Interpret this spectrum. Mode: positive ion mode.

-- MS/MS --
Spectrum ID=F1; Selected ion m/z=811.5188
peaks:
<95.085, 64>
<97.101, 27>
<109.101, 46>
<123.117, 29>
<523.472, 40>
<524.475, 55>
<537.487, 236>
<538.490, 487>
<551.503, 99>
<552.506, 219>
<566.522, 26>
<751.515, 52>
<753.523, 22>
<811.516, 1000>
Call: Ion formula probably C39H80KO14+. Another ion of the same compound would help confirm this. It comes off at 11.0 min.

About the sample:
Sample origin: Escherichia coli
Mass spectrometer: Orbitrap ID-X
Study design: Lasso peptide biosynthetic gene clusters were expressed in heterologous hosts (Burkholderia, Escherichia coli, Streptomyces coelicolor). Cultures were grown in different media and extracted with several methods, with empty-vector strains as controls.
Sample: extract: methanol pellet extraction; medium: LB; method: Orbitrap ID-X LC-MS/MS
Title: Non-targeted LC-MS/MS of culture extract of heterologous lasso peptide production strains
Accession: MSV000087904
